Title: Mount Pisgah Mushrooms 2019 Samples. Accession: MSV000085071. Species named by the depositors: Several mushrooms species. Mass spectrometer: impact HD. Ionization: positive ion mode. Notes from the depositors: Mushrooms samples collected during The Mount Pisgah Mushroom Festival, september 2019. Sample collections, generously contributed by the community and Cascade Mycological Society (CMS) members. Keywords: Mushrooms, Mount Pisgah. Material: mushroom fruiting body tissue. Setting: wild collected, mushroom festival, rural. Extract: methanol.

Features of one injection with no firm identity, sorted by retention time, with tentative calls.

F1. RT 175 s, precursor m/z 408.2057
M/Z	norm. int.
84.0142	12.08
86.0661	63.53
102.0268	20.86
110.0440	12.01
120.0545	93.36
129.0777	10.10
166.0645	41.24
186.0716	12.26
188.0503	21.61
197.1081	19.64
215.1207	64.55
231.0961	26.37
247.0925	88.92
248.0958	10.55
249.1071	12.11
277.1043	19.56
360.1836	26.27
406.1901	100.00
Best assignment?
Unassigned.

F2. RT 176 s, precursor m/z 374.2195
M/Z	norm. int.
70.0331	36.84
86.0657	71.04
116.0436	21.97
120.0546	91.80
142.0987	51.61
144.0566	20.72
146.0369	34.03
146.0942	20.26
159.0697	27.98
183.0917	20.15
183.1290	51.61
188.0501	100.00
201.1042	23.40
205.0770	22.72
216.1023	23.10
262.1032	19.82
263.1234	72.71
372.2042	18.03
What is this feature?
No annotation.

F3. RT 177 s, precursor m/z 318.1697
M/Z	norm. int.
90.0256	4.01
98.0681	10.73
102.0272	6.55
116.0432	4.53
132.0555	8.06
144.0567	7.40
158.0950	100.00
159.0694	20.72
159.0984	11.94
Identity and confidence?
Ion formula probably C18H24NO4+. This scan alone may not settle the call.

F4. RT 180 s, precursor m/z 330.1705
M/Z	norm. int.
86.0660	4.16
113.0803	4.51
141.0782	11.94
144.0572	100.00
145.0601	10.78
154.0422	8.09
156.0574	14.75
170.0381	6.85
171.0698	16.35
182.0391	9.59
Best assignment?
Ion formula probably C19H24NO4+.
Structure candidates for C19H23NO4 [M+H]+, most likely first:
0.10 Nor Laudanine, COc1ccc(CC2NCCc3cc(OC)c(OC)cc32)cc1O
0.90 something else
Peak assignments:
144.0572 C10H8O+•
156.0574 C11H8O+•

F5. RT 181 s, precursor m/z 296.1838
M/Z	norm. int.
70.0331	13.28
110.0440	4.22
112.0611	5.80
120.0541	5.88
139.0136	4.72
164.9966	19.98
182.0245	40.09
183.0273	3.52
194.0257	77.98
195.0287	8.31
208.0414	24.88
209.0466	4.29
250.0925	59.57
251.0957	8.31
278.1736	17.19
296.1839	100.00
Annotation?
Mass differences fit H2O to 278.1736.

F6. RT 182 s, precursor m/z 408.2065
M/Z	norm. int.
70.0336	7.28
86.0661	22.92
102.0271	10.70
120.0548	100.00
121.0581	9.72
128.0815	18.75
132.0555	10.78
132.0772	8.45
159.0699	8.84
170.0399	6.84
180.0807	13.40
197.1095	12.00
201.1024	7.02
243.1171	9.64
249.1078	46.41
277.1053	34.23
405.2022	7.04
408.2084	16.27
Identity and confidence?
Fragments with one fitting formula: 132.0555 C7H6N3+, 128.0815 C5H10N3O+, 120.0548 C6H6N3+.

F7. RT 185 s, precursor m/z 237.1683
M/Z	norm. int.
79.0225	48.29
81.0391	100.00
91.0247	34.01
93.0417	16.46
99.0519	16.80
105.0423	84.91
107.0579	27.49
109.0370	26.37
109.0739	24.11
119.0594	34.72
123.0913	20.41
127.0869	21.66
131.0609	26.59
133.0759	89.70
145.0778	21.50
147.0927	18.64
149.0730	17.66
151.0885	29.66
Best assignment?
Fragments with one fitting formula: 127.0869 C6H11N2O+.

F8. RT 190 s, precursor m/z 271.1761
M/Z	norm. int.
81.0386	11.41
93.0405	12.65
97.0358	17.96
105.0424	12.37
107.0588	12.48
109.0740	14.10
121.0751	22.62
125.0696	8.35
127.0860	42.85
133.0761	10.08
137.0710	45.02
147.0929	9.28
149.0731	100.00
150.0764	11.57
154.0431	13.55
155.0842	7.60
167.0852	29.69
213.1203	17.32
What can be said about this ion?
Fragments with one fitting formula: 137.0710 C7H9N2O+, 133.0761 C8H9N2+.
